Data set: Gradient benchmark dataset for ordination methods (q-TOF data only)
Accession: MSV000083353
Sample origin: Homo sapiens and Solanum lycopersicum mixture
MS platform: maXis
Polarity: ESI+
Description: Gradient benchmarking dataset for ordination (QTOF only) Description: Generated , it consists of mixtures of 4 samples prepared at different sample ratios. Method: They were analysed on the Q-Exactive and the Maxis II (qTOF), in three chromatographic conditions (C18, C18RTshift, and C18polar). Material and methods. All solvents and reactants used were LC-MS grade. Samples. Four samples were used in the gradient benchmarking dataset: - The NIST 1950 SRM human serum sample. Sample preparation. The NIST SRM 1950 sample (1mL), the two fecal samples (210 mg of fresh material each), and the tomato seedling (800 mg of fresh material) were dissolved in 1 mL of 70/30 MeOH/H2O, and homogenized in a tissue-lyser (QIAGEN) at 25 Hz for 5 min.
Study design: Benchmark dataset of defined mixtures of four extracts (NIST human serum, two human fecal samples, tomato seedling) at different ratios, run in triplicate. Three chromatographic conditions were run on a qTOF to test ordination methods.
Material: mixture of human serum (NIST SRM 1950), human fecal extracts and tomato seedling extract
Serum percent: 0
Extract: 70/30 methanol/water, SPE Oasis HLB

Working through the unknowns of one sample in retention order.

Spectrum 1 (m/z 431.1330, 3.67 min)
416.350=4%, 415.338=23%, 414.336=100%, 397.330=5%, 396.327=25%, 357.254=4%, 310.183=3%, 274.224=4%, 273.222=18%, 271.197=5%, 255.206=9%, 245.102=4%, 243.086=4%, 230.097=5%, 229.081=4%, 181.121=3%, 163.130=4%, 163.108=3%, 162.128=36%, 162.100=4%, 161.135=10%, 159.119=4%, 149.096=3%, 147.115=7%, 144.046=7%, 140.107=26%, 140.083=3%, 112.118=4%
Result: Best ion formula, uncertain: C20H25ClN2NaO5+. This ion alone may not settle the call. Some main peaks are unassigned, so the spectrum may be mixed.

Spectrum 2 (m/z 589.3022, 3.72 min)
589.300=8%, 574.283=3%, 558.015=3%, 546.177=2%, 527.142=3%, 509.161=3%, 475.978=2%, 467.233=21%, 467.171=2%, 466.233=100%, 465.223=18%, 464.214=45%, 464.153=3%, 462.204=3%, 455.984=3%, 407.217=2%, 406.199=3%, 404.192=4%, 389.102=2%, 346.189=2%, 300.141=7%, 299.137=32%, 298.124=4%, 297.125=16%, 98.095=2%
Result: Ion C33H41N4O6+, likely [M+H]+ of C33H40N4O6; structure open. Estimated probability 0.74.
Possible structures for C33H40N4O6 [M+H]+ (probability): CCC1=C(C)C(C=c2[nH]c(=Cc3[nH]c(CC4NC(=O)C(C)=C4CC)c(C)c3CCC(=O)O)c(CCC(=O)O)c2C)=NC1=O: 30% | none of these: 70%
Peak formulas, by exact mass: m/z 589.300 C33H41N4O6+ precursor | m/z 467.233 C30H31N2O3+ | m/z 466.233 C26H32N3O5+ | m/z 299.137 C14H21NO6+• | m/z 297.125 C17H17N2O3+

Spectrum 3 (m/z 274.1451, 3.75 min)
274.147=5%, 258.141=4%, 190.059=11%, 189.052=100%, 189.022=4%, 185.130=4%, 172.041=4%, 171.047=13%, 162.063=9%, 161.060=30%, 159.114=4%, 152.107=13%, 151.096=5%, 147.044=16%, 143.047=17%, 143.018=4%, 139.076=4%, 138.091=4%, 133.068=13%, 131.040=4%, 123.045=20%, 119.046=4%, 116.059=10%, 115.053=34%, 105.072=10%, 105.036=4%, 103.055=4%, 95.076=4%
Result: Best ion formula, uncertain: C16H20NO3+. A better scan would help confirm this. Some main peaks are unassigned, so the spectrum may be mixed.

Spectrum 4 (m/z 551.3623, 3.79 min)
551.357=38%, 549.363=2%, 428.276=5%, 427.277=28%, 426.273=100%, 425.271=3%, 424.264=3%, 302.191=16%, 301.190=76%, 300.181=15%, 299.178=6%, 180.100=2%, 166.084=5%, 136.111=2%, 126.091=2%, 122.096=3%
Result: Best ion formula, uncertain: C32H47N4O4+.

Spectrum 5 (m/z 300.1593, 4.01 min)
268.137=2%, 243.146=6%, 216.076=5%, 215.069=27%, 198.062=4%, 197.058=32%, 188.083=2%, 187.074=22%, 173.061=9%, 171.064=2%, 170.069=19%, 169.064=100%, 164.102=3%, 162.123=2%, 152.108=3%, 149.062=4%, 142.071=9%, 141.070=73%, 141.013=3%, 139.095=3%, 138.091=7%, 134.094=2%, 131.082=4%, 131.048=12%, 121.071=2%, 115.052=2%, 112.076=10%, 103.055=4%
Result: Fragments with one fitting formula: 141.070 C11H9+, 138.091 C8H12NO+, 112.076 C6H10NO+. No formula scored well. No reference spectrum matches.

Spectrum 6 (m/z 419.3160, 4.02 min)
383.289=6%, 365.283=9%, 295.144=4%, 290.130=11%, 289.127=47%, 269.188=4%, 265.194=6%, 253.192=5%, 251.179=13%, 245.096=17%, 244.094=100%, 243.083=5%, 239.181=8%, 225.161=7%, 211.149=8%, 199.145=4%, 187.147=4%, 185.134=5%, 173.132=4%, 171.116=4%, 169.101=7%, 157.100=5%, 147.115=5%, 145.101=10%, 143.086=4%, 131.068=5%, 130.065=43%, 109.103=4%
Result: Best ion formula, uncertain: C26H43O4+. A better scan would help confirm this. Some main peaks are unassigned, so the spectrum may be mixed.

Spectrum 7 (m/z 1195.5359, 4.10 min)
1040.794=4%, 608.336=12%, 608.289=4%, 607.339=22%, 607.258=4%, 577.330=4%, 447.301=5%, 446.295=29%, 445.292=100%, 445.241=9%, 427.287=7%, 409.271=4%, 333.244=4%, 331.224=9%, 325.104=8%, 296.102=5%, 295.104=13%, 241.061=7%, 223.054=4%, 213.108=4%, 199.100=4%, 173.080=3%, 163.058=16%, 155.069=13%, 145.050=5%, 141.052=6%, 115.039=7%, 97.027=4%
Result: Best ion formula, uncertain: C55H87O28+.

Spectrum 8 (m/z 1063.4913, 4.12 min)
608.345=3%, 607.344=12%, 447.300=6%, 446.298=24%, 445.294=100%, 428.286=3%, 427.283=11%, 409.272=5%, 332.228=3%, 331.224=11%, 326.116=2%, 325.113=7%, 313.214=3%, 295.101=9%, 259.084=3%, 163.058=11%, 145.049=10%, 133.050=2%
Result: Ion C50H79O24+, likely [M+H]+ of C50H78O24; structure open. Estimated probability 0.97.
Possible structures for C50H78O24 [M+H]+ (probability): CC1CCC2(OC1)OC1CC3C4CCC5CC(OC6OC(CO)C(OC7OC(CO)C(O)C(OC8OCC(O)C(O)C8O)C7OC7OC(CO)C(O)C(O)C7O)C(O)C6O)C(O)CC5(C)C4=CC(=O)C3(C)C1C2C: 30% | none of these: 70%
Peak formulas, by exact mass: m/z 445.294 C27H41O5+ | m/z 427.283 C27H39O4+ | m/z 325.113 C12H21O10+ | m/z 145.049 C6H9O4+

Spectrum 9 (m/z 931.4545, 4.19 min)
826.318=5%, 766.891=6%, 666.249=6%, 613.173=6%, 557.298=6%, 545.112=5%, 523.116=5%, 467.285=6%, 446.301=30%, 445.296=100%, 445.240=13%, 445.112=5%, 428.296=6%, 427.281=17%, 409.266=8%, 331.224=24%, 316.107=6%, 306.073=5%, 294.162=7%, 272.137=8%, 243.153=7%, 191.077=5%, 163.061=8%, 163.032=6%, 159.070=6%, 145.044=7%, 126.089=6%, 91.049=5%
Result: Ion C45H71O20+, likely [M+H]+ of C45H70O20; structure open. Estimated probability 0.81.
Possible structures for C45H70O20 [M+H]+ (probability): CC1CCC2(OC1)OC1CC3C4CCC5CC(OC6OC(CO)C(OC7OC(CO)C(O)C(O)C7OC7OC(CO)C(O)C(O)C7O)C(O)C6O)C(O)CC5(C)C4=CC(=O)C3(C)C1C2C: 15% | CC1C2C(CC3C4CC=C5CC(OC6OC(CO)C(OC7OC(CO)C(O)C(O)C7O)C(O)C6O)CCC5(C)C4CC(=O)C32C)OC12CCC(COC1OC(CO)C(O)C(O)C1O)CO2: 4% | CC1COC2(CC1O)OC1CC3C4CC=C5CC(OC6OC(CO)C(OC7OC(CO)C(O)C(O)C7OC7OC(CO)C(O)C(O)C7O)C(O)C6O)CCC5(C)C4CC(=O)C3(C)C1C2C: 3% | none of these: 78%
Peak formulas, by exact mass: m/z 557.298 C28H45O11+ | m/z 545.112 C22H25O16+ | m/z 523.116 C16H27O19+ | m/z 467.285 C22H43O10+ | m/z 445.296 C27H41O5+ | m/z 445.112 C22H21O10+ | m/z 163.061 C6H11O5+

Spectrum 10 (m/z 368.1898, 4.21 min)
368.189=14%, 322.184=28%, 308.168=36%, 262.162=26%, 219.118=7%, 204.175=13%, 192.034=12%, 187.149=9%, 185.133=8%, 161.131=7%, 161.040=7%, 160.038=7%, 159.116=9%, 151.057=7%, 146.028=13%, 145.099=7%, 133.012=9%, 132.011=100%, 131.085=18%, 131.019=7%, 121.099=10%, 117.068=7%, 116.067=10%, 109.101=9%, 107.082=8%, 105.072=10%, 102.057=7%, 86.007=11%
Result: Ion C19H30NO4S+, likely [M+H]+ of C19H29NO4S; structure open. Estimated probability 0.88.
Peak formulas, by exact mass: m/z 368.189 C19H30NO4S+ precursor | m/z 322.184 C18H28NO2S+ | m/z 308.168 C17H26NO2S+ | m/z 262.162 C16H24NS+ | m/z 219.118 C17H15+ | m/z 204.175 C14H22N+ | m/z 187.149 C14H19+ | m/z 185.133 C14H17+ | m/z 151.057 C9H11S+ | m/z 132.011 C4H6NO2S+ | m/z 131.085 C10H11+ | m/z 109.101 C8H13+

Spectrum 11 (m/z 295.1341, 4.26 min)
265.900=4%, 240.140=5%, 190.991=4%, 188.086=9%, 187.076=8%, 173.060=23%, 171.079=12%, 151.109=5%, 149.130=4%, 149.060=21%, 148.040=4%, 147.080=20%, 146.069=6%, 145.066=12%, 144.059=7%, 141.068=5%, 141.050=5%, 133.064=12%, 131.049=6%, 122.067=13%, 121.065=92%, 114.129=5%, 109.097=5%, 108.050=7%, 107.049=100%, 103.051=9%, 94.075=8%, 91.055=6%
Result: Fragments with one fitting formula: 121.065 C8H9O+, 107.049 C7H7O+. No formula scored well. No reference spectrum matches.

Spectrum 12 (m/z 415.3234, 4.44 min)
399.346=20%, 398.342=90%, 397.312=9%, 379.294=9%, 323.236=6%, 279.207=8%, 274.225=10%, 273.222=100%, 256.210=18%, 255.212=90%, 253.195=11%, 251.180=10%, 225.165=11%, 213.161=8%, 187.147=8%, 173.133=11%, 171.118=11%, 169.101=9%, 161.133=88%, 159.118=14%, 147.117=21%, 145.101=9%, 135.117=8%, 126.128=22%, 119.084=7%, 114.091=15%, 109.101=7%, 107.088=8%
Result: Ion C27H43O3+, likely [M+H]+ of C27H42O3; structure open.

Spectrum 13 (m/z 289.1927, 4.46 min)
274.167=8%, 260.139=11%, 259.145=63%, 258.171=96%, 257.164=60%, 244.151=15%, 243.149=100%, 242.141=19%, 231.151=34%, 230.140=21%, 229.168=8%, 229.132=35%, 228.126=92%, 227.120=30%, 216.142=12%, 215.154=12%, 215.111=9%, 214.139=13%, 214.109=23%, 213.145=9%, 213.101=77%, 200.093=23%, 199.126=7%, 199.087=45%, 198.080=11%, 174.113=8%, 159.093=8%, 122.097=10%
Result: Best ion formula, uncertain: C17H25N2O2+. A better scan would help confirm this.

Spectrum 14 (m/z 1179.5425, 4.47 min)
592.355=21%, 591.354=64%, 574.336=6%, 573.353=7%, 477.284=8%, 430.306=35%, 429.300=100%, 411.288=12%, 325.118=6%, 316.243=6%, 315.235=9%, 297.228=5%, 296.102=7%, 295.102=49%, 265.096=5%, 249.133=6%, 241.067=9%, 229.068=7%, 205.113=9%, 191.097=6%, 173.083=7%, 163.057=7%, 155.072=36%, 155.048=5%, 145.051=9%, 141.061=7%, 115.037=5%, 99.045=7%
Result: Best ion formula, uncertain: C55H87O27+. Estimated probability 0.83.
Possible structures for C55H86O27 [M+H]+ (probability): CC1CCC2(OC1)OC1CC3C4CC=C5CC(OC6OC(CO)C(OC7OC(CO)C(O)C(OC8OCC(O)C(O)C8O)C7OC7OC(CO)C(O)C(OC8OCC(O)C(O)C8O)C7O)C(O)C6O)CCC5(C)C4CC(=O)C3(C)C1C2C: 21% | CC1CCC2(OC1)OC1CC3C4CCC5CC(OC6OC(CO)C(OC7OC(CO)C(O)C(OC8OCC(O)C(O)C8O)C7OC7OC(CO)C(O)C(OC8OCC(O)C(O)C8O)C7O)C(O)C6O)CCC5(C)C4=CC(=O)C3(C)C1C2C: 11% | none of these: 68%
Peak formulas, by exact mass: m/z 477.284 C27H41O7+ | m/z 430.306 C27H42O4+• | m/z 429.300 C27H41O4+ | m/z 411.288 C27H39O3+ | m/z 295.102 C11H19O9+ | m/z 249.133 C11H21O6+ | m/z 155.048 C11H7O+ | m/z 145.051 C6H9O4+

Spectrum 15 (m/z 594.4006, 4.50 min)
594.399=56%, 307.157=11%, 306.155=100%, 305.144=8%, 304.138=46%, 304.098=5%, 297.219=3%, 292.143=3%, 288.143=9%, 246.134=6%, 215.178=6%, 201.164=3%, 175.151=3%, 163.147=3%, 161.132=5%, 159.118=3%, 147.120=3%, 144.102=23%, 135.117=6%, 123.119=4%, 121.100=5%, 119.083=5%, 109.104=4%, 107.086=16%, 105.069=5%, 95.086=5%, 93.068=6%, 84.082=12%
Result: Fragments with one fitting formula: 144.102 C7H14NO2+, 135.117 C10H15+, 107.086 C8H11+, 95.086 C7H11+. No formula scored well. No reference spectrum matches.

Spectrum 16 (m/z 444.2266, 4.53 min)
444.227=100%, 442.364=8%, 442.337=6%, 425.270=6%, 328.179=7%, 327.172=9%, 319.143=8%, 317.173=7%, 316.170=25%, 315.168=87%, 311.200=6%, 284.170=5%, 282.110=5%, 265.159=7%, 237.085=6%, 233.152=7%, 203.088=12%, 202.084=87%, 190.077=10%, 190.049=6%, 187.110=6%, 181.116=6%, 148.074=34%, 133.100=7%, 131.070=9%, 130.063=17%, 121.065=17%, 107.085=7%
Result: Best ion formula, uncertain: C25H31N3NaO3+. Estimated probability 0.54.
Peak formulas, by exact mass: m/z 444.227 C25H31N3NaO3+ precursor | m/z 328.179 C20H23N3Na+ | m/z 327.172 C22H24NaO+ | m/z 319.143 C18H20N2NaO2+ | m/z 315.168 C16H24N2NaO3+ | m/z 311.200 C21H27O2+ | m/z 282.110 C15H17NNaO3+ | m/z 265.159 C19H21O+ | m/z 233.152 C13H22NaO2+ | m/z 202.084 C10H13NNaO2+ | m/z 190.077 C15H10+• | m/z 187.110 C11H16NaO+ | m/z 148.074 C7H11NNaO+ | m/z 131.070 C6H11O3+ | m/z 130.063 C7H9NNa+ | m/z 121.065 C8H9O+ | m/z 107.085 C8H11+

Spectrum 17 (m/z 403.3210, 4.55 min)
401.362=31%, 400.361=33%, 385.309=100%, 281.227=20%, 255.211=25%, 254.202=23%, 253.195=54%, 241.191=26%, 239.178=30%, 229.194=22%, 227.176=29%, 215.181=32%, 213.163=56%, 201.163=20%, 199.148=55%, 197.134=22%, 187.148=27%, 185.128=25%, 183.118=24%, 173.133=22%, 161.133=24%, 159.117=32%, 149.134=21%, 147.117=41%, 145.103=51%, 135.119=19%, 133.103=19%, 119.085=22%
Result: Composition C26H43O3+; not identified further.

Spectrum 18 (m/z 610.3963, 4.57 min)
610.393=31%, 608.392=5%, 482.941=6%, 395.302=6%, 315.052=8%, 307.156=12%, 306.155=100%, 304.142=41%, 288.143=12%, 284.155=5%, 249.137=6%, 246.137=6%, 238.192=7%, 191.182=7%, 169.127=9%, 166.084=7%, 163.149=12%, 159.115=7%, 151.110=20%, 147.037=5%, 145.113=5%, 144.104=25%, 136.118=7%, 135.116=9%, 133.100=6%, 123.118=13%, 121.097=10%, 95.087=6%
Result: Fragments with one fitting formula: 163.149 C12H19+, 135.116 C10H15+. No formula scored well. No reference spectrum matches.

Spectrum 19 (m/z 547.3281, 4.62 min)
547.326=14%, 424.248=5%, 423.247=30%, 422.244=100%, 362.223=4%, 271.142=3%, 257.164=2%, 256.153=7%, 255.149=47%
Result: Ion C32H43N4O4+, likely [M+H]+ of C32H42N4O4; structure open. Estimated probability 0.80.
Peak formulas, by exact mass: m/z 547.326 C32H43N4O4+ precursor | m/z 422.244 C25H32N3O3+ | m/z 255.149 C16H19N2O+
